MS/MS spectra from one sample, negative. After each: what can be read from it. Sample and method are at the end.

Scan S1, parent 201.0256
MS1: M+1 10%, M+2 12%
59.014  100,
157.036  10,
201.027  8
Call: Tentative formulas, best first: C5H13O4S2- (61% of fragment height). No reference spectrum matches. tR 8.3 min. Energy setting: 77.

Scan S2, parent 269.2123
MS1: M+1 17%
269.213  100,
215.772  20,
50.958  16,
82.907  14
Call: Ion formula probably C16H29O3-. May be an in-source fragment. tR 8.3 min. Energy setting: 77.

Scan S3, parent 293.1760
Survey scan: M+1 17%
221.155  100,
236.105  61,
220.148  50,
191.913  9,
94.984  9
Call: Tentative formulas, best first: C17H25O4- (81% of fragment height). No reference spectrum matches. tR 8.4 min. Energy setting: 77.

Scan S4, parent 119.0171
119.017  100 "C4H7O2S- (precursor)",
76.970  58 "CHO2S- (C3H6 lost)",
101.007  14 "C4H5OS- (H2O lost)",
60.975  14 "CHOS- (C3H6O lost)",
59.967  10
Call: Ion formula probably C4H7O2S-. Likely class: Sulfonyls. Estimated probability 0.51. The spectrum may be mixed. tR 8.4 min. Energy setting: 77.

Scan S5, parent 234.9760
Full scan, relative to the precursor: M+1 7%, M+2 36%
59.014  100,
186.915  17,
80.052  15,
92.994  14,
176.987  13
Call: Reads as inorganic or metal-containing ion. A better scan would help confirm this. Estimated probability 0.78. tR 8.4 min. Energy setting: 77.

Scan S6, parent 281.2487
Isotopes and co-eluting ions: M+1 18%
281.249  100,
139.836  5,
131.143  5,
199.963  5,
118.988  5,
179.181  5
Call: The ion is C18H33O2-. tR 8.4 min. Energy setting: 77.

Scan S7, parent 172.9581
154.948  100 "C2H3O4S2- (H2O lost)",
76.970  22 "CHO2S- (CH4O3S lost)",
59.945  13
Call: Ion formula probably C2H5O5S2-. Estimated probability 0.64. The spectrum may be mixed. tR 8.5 min. Energy setting: 77.

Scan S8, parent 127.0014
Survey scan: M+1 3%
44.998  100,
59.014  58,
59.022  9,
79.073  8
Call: Probably not a sample metabolite as such: salt cluster ion, C3H4O4Na-. Estimated probability 0.97. tR 8.5 min. Energy setting: 77.

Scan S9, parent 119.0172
119.017  100 "C4H7O2S- (precursor)",
76.970  72 "CHO2S- (C3H6 lost)",
60.975  12 "CHOS- (C3H6O lost)",
101.007  12 "C4H5OS- (H2O lost)",
59.968  8
Call: Ion formula probably C4H7O2S-. Likely class: Sulfonyls. Estimated probability 0.51. tR 8.5 min. Energy setting: 77.

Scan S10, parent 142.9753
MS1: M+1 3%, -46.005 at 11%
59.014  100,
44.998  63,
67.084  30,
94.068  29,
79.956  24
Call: Probably not a sample metabolite as such: salt cluster ion, C3H4O4K-. A better scan would help confirm this. Estimated probability 0.95. tR 8.3 min. Energy setting: 77.

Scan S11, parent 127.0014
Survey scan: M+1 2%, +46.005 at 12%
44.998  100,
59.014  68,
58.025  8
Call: Probably not a sample metabolite as such: salt cluster ion, C3H4O4Na-. A better scan would help confirm this. Estimated probability 0.94. tR 8.4 min. Energy setting: 77.

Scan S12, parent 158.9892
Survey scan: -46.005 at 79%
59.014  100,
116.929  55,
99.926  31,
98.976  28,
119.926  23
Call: Reads as inorganic or metal-containing ion. Estimated probability 0.65. tR 8.4 min. Energy setting: 77.

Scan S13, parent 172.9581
154.948  100 "C2H3O4S2- (H2O lost)",
76.970  26 "CHO2S- (CH4O3S lost)",
50.937  13
Call: Ion formula probably C2H5O5S2-. A better scan would help confirm this. Estimated probability 0.70. The spectrum may be mixed. tR 8.4 min. Energy setting: 77.

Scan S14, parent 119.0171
119.017  100 "C4H7O2S- (precursor)",
76.970  77 "CHO2S- (C3H6 lost)",
60.975  14 "CHOS- (C3H6O lost)",
77.969  9,
42.905  7
Call: Likely formula C4H8O2S ([M-H]-, ion C4H7O2S-). Estimated probability 0.78. The spectrum may be mixed. tR 8.4 min. Energy setting: 77.
Structure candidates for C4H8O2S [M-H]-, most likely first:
Allyl methyl sulfone, C=CCS(C)(=O)=O (15%)
something else (85%)

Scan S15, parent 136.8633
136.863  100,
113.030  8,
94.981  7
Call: Reads as inorganic or metal-containing ion. A better scan would help confirm this. Estimated probability 0.78. The spectrum may be mixed. tR 8.5 min. Energy setting: 77.

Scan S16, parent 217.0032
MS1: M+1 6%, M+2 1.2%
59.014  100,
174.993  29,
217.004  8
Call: Neutral losses: C2H2O to 174.993. Tentative formulas, best first: C4H11O6P2- (73% of fragment height); C5H5N4O4S- (73% of fragment height). The first would be C4H12O6P2 as [M-H]-. If C4H11O6P2-: fragment formulas: 174.993 C2H9O5P2-, 59.014 C2H3O2-. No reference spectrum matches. tR 8.4 min. Energy setting: 77.

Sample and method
Source: Escherichia coli
Instrument: Thermo Orbitrap Exploris 240
Time: 2 h
Strain: clinical isolate
Dose: 4x MIC
Material: bacterial cell pellet
Run details: sample source: E coli bacteria medium supernatant; treatment: 4MIC CZA - 0MIC TGC
Project: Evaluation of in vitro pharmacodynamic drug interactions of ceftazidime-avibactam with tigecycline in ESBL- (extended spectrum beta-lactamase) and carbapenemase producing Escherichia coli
